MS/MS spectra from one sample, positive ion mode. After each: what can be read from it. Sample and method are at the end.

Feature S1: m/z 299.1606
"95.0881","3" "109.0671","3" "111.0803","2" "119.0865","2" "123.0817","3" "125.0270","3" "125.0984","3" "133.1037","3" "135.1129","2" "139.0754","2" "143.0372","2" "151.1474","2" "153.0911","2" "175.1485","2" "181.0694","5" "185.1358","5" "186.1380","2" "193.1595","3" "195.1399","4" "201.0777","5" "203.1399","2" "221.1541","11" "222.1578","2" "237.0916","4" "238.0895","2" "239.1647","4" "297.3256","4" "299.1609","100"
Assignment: By mass alone: 123.0817 C8H11O+, 119.0865 C9H11+. Formula: undetermined. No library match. Observed at 6.1 min.

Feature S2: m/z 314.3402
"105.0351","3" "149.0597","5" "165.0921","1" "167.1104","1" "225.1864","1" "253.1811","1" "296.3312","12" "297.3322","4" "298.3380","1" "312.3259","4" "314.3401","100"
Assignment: Tentative composition C20H44NO+. Observed at 6.1 min.

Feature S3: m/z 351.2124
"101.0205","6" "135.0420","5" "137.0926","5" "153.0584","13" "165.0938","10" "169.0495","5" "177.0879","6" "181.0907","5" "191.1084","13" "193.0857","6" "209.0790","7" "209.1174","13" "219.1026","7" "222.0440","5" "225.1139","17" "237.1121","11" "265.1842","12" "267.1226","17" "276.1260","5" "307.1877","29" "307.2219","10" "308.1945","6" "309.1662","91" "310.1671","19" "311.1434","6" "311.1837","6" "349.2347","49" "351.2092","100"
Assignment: Mass differences fit C3H6 to 309.1662, CO2 to 307.2219. Formula: undetermined. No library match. Observed at 6.1 min.

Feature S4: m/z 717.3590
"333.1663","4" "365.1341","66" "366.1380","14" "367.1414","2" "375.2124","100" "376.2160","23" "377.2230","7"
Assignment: Tentative formulas, best first: C40H54NaO10+, score 0.11. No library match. Observed at 6.2 min.

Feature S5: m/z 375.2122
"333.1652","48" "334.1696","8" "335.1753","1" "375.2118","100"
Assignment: Mass differences fit C3H6 to 333.1652. Tentative formulas, best first: C19H36O3PS+, score 0.13. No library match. Observed at 6.3 min.

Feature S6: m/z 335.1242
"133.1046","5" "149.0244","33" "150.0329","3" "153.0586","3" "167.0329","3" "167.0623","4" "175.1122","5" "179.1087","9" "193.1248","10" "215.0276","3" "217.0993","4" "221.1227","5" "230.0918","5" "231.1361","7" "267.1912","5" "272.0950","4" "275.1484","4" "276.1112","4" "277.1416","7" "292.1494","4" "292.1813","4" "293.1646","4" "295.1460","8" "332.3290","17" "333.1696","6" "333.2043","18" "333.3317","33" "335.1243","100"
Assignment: The ion is C19H20NaO4+. This ion alone may not settle the call. Observed at 6.3 min.

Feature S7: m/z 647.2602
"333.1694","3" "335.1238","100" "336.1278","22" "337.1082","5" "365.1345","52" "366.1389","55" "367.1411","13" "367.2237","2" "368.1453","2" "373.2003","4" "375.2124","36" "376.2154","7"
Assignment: Tentative composition C38H40NaO8+. This scan alone may not settle the call. Observed at 6.3 min.
Fragment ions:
335.1238 C19H20NaO4+
337.1082 C20H17O5+

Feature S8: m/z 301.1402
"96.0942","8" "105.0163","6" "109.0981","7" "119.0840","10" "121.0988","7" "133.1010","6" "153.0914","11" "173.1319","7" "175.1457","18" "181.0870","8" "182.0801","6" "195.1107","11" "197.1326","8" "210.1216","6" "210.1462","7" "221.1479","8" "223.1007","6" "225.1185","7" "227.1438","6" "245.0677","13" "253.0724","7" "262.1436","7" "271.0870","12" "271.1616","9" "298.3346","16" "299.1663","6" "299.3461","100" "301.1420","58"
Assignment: Tentative composition C16H22NaO4+. This scan alone may not settle the call. Much of the strong signal is not assigned to this ion. Observed at 6.4 min.

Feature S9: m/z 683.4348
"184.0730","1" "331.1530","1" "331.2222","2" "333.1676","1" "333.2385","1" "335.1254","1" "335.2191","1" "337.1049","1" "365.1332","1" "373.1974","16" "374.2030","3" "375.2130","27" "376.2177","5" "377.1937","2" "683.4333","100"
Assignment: Tentative composition C35H64NaO11+. This ion alone may not settle the call. Observed at 6.5 min.
Fragment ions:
331.2222 C19H32NaO3+
377.1937 C19H30NaO6+
683.4333 precursor

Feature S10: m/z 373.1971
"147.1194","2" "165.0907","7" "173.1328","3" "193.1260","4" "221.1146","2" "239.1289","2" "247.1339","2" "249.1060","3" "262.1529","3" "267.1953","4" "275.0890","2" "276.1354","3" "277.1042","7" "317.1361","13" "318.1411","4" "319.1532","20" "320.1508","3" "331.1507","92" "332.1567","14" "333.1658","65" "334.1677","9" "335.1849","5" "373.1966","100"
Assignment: Mass differences fit C3H6 to 331.1507, C4H8 to 317.1361. Tentative formulas, best first: C17H29N2O7+, score 0.16. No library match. Observed at 6.5 min.

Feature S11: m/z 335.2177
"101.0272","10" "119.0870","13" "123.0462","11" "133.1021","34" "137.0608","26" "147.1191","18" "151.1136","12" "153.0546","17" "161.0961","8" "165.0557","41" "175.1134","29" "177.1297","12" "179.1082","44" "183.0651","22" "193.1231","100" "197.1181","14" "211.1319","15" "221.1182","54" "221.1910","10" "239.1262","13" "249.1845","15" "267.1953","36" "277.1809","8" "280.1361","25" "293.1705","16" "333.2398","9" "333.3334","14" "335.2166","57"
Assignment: Tentative composition C18H32NaO4+. The call may need more than this one scan. Observed at 6.6 min.

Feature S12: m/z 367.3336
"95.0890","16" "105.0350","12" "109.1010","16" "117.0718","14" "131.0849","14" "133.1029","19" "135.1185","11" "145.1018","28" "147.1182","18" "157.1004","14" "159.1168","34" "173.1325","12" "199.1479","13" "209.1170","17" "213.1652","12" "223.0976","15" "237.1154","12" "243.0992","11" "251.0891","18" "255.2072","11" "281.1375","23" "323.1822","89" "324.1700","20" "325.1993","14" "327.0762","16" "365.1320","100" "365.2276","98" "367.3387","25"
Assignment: Tentative composition C27H43+. This scan alone may not settle the call. Much of the strong signal is not assigned to this ion. Observed at 6.6 min.

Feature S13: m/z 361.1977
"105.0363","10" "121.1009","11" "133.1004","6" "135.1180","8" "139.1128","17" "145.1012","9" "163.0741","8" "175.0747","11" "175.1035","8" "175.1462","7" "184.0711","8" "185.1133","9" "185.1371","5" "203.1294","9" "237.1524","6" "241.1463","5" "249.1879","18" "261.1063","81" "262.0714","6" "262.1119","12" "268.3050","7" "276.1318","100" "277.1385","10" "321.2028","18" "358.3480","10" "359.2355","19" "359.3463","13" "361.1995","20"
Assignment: Tentative composition C16H29N2O7+. The call may need more than this one scan. Observed at 6.6 min.
Fragment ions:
121.1009 C9H13+
133.1004 C10H13+
135.1180 C10H15+
139.1128 C9H15O+
145.1012 C11H13+
163.0741 C10H11O2+ (C6H18N2O5 lost)
175.0747 C11H11O2+ (C5H18N2O5 lost)
261.1063 C10H17N2O6+ (C6H12O lost)
277.1385 C11H21N2O6+ (C5H8O lost)
361.1995 precursor

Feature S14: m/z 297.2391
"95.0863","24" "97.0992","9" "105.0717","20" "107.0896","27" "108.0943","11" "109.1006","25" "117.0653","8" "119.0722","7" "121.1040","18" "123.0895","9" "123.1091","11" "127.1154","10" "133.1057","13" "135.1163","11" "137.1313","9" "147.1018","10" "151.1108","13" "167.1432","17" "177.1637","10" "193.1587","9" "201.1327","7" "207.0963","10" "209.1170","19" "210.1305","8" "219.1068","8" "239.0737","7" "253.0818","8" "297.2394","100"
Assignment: By mass alone: 95.0863 C7H11+. Formula: undetermined. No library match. Observed at 6.7 min.

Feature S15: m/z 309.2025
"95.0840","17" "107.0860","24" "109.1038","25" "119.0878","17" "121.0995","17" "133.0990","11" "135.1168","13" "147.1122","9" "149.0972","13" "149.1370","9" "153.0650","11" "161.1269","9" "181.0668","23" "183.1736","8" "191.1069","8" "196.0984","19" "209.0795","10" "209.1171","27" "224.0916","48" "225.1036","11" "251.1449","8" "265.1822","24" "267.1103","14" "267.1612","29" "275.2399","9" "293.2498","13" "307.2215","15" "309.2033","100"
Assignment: Tentative composition C16H30NaO4+. This scan alone may not settle the call. Much of the strong signal is not assigned to this ion. Observed at 6.7 min.

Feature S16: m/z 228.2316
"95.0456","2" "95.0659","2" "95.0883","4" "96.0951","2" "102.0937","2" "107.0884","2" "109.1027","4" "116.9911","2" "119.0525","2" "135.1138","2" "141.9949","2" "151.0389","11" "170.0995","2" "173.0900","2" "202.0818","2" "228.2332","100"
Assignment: Tentative composition C14H30NO+. The call may need more than this one scan. Observed at 6.7 min.

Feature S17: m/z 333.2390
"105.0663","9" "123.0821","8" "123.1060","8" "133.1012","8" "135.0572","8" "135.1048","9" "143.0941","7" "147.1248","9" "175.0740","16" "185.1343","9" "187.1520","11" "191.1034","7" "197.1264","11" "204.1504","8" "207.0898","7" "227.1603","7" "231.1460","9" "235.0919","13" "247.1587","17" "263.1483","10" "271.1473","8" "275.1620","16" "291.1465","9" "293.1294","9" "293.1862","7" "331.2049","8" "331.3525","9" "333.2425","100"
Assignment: Tentative composition C21H33O3+. This scan alone may not settle the call. Observed at 6.7 min.

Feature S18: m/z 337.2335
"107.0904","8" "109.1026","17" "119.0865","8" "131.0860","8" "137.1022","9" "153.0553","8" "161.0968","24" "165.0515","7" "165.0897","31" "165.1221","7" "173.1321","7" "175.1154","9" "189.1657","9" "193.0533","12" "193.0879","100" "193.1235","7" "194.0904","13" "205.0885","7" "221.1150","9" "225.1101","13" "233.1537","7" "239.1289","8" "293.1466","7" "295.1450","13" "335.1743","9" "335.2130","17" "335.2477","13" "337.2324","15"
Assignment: By mass alone: 165.1221 C6H17N2O3+, 131.0860 C10H11+. Formula: undetermined. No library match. Observed at 6.8 min.

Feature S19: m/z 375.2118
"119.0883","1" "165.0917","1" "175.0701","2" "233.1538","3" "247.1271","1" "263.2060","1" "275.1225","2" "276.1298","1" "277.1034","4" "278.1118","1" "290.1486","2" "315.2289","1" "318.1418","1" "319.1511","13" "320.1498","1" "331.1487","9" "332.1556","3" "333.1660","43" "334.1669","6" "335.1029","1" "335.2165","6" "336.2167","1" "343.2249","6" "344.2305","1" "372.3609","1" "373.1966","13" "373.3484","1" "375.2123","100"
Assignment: Mass differences fit C3H6 to 333.1660, C4H8 to 319.1511. Tentative formulas, best first: C17H31N2O7+, score 0.14. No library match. Observed at 6.9 min.

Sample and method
Source given for the study: animalia
Instrument: maXis
Preparation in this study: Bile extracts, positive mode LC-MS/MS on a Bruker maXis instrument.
Method: positive mode LC-MS/MS, maXis
Material: bile
Dataset: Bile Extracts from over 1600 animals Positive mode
Tags: Bile Acids, Animals, Bile Salts
Accession: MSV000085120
